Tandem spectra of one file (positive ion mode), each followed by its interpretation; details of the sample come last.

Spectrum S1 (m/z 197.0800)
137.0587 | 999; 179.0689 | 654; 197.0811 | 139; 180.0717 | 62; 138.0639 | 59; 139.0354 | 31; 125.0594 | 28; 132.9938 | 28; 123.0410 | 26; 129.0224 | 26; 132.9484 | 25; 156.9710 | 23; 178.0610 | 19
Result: Precursor loses H2O to 179.0689, C2H4O2 to 137.0587. [M+H]+ of C10H12O4; best candidate, uncertain: 4Hydroxy3MEthoxyPhenylPropionic acid, COc1cc(CCC(=O)O)ccc1O. (p = 0.60). Retention 1.9 min.
Possible structures for C10H12O4 [M+H]+ (probability): 4Hydroxy3MEthoxyPhenylPropionic acid, COc1cc(CCC(=O)O)ccc1O, p=60%; COc1ccc(CCC(=O)O)cc1O, p=7%; none of these, p=33%

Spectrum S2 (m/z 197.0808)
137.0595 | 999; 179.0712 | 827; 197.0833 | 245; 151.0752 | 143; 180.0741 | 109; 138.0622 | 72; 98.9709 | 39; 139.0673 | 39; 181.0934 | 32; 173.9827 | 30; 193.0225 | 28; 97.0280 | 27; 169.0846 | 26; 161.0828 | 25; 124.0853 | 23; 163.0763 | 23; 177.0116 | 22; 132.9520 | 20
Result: Precursor loses CH2O2 to 151.0752, C2H4O2 to 137.0595. Likely formula C10H12O4 ([M+H]+, ion C10H13O4+). This scan alone may not settle the call. (p = 0.84). Retention 2.0 min.
Possible structures for C10H12O4 [M+H]+ (probability): Xanthoxylin, COc1cc(O)c(C(C)=O)c(OC)c1, p=12%; 4-acetyl-3,5-dihydroxy-6,6-dimethylcyclohexa-2,4-dien-1-one, CC(=O)C1=C(O)C(C)(C)C(=O)C=C1O, p=5%; 2-acetyl-2,3,4,5-tetrahydrooxonine-6,9-dione, CC(=O)C1CCCC(=O)C=CC(=O)O1, p=4%; none of these, p=79%

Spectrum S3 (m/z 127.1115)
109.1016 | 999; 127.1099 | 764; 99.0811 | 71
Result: Precursor loses H2O to 109.1016. Likely formula C8H14O ([M+H]+, ion C8H15O+). This scan alone may not settle the call. (p = 0.76). Retention 2.0 min.

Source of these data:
Sample origin: Citrus medica
MS platform: maXis 4G
Strain: Citron
Extract: ethanol
Material: leaf
Study: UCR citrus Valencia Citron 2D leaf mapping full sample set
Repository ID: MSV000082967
